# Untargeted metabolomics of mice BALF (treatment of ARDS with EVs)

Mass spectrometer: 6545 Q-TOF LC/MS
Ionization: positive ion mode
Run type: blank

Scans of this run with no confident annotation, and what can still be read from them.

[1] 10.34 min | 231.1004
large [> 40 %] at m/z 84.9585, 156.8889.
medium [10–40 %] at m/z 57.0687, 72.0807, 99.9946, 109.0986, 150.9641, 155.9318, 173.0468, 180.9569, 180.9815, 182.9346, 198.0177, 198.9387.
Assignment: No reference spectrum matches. No confident formula. By mass alone: 72.0807 C4H10N+.

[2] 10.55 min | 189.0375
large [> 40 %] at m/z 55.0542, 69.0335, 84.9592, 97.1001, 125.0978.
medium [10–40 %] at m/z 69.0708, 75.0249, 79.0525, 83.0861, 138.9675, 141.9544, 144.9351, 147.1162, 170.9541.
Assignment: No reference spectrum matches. No confident formula. By mass alone: 55.0542 C4H7+.

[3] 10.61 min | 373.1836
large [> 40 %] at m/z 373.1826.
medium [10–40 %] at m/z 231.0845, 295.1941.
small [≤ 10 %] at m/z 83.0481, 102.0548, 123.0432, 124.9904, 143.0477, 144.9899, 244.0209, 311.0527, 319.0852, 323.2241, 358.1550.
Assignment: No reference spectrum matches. No confident formula. By mass alone: 102.0548 C4H8NO2+.

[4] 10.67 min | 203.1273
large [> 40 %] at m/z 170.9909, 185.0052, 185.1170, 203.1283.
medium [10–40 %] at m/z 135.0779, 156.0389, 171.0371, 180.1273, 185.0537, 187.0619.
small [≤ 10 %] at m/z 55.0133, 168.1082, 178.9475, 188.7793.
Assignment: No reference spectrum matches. No confident formula. Neutral losses: H2O to 185.1170.

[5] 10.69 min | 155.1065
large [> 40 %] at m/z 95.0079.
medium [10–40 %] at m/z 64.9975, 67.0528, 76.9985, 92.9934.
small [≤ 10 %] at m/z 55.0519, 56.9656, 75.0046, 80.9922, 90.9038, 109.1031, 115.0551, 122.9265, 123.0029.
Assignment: Best ion formula, uncertain: C9H15O2+. Some main peaks are unassigned, so the spectrum may be mixed.

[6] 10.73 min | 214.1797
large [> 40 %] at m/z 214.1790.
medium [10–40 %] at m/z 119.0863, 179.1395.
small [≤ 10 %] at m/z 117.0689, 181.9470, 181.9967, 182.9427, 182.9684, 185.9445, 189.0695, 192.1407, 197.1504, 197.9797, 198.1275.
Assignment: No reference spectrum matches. No confident formula.

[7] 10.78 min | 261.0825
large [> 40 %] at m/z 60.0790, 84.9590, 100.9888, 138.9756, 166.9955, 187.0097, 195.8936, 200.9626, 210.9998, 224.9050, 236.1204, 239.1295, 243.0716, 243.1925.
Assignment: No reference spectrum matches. No confident formula. Neutral losses: H2O to 243.0716.

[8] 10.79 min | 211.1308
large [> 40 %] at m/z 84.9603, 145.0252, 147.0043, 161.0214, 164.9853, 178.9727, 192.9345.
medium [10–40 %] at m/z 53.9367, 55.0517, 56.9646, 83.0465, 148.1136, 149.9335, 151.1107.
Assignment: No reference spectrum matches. No confident formula.

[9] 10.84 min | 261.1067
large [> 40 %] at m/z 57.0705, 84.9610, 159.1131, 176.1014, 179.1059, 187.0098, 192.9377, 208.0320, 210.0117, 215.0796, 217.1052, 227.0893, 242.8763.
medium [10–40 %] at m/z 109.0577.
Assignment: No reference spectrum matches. No confident formula. By mass alone: 57.0705 C4H9+.

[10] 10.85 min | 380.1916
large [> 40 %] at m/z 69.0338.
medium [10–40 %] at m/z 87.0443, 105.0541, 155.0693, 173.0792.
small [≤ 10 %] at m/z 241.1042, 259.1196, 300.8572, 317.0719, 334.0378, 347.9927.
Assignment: [M+NH4]+ of C16H26O9, probably CC(O)CC(=O)OC(C)CC(=O)OC(C)CC(=O)OC(C)CC(=O)O. Confidence 0.76.
Peak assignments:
  259.1196 = C12H19O6+
  155.0693 = C8H11O3+
  105.0541 = C4H9O3+
  87.0443 = C4H7O2+
  69.0338 = C4H5O+
Ranked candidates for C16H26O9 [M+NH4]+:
  CC(O)CC(=O)OC(C)CC(=O)OC(C)CC(=O)OC(C)CC(=O)O: 76%
  other: 24%

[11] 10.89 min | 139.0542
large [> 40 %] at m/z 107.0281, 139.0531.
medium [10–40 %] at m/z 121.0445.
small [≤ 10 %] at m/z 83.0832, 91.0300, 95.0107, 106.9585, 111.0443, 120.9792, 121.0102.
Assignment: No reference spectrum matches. Candidate ion formulas, none certain: C3H11N2O2S+ (score 0.73, explains 46%). The first would be C3H10N2O2S as [M+H]+. If C3H11N2O2S+: peaks explained: 121.0445 C3H9N2OS+, 107.0281 C2H7N2OS+. Neutral losses: H2O to 121.0445, CH4O to 107.0281.

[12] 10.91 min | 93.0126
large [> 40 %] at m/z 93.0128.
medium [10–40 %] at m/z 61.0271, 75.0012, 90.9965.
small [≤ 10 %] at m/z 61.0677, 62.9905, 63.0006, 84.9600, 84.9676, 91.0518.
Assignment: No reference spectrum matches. No confident formula. Neutral losses: H2O to 75.0012, CH2O to 63.0006.

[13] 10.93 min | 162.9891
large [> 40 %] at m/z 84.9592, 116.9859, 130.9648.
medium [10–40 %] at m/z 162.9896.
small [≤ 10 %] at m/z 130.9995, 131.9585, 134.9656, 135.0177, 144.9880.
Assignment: Reads as inorganic or metal-containing ion. Confidence 0.80.

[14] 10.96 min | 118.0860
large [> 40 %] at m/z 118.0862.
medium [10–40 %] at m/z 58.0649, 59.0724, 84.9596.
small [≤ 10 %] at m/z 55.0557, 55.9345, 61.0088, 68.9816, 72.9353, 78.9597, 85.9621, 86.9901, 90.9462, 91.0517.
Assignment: Best ion formula, uncertain: C5H12NO2+. Class: Carboxylic acids and derivatives. Confidence 0.79.
Peak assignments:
  118.0862 = C5H12NO2+ (precursor)
  58.0649 = C3H8N+ loss of C2H4O2

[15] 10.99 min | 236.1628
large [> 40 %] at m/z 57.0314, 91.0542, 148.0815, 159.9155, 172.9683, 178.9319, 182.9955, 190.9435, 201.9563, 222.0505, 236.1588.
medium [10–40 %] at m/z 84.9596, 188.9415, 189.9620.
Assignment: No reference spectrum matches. No confident formula. By mass alone: 91.0542 C7H7+.

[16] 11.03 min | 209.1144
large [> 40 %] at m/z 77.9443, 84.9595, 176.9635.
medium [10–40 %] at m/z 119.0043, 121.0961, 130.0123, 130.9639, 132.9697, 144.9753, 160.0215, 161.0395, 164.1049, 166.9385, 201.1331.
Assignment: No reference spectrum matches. No confident formula.

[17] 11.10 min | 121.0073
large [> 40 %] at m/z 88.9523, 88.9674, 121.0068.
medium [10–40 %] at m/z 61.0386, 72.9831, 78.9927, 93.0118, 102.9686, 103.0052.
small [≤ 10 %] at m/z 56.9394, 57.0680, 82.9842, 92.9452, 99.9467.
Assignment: Reads as inorganic or metal-containing ion. Confidence 0.80.

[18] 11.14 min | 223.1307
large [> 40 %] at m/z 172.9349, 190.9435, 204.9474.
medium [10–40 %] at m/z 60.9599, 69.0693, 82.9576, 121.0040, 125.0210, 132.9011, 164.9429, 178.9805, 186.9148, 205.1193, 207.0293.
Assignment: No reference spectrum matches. No confident formula. Neutral losses: H2O to 205.1193. By mass alone: 69.0693 C5H9+.

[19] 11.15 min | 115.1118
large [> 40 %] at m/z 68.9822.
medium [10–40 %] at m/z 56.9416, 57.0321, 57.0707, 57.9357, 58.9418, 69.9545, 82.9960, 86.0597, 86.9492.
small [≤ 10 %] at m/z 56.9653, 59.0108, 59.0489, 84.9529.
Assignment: Likely formula C7H14O ([M+H]+, ion C7H15O+). Some main peaks are unassigned, so the spectrum may be mixed.

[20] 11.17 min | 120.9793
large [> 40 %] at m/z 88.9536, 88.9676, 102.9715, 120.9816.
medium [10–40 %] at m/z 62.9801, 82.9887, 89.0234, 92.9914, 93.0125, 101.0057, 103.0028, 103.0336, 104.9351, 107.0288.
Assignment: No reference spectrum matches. No confident formula. Neutral losses: CH4O to 88.9536.

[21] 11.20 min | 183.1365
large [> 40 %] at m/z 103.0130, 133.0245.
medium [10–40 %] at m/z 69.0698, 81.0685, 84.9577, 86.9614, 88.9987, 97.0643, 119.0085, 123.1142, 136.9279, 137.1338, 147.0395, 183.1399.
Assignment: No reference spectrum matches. No confident formula. Neutral losses: C2H4O2 to 123.1142. By mass alone: 69.0698 C5H9+.

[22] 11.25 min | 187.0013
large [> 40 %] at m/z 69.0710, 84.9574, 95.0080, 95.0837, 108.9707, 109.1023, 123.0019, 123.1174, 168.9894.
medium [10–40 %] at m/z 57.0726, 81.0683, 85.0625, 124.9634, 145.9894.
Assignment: Best ion formula, uncertain: C3H8O7P+. Some main peaks are unassigned, so the spectrum may be mixed.

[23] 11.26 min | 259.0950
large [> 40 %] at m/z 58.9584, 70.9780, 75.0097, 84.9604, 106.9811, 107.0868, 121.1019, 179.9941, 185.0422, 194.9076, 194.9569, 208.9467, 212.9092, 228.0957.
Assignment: Best ion formula, uncertain: C13H16NaO4+. Some main peaks are unassigned, so the spectrum may be mixed.

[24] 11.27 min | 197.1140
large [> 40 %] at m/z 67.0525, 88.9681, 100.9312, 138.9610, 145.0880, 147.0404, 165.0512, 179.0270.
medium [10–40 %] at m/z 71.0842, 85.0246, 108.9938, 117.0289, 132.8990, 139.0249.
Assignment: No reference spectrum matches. No confident formula.

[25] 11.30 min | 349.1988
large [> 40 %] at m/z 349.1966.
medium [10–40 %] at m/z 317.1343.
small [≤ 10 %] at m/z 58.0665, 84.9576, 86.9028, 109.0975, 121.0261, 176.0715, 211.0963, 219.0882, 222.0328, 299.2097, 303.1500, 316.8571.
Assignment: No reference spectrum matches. No confident formula.

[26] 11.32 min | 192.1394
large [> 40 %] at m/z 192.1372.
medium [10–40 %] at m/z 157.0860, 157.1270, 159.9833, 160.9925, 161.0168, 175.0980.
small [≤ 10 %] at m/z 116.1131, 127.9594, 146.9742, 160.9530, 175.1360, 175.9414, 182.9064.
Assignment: Best ion formula, uncertain: C12H18NO+. Another ion of the same compound would help confirm this.

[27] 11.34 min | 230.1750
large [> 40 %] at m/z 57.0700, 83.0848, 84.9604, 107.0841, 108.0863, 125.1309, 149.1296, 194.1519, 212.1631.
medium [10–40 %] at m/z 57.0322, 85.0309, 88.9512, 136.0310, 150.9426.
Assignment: Ion formula C12H24NO3+; adduct and structure open. Some main peaks are unassigned, so the spectrum may be mixed.

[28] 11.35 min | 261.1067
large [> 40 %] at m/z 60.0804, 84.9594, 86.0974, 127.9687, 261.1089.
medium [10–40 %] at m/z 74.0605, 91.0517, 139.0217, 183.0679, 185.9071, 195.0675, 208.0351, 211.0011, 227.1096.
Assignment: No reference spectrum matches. No confident formula. By mass alone: 74.0605 C3H8NO+, 60.0804 C3H10N+.

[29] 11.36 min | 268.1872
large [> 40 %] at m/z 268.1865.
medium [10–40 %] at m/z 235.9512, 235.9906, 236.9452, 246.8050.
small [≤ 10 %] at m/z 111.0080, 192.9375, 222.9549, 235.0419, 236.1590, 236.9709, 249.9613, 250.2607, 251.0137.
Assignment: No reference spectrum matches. No confident formula. Neutral losses: CH4O to 236.1590.
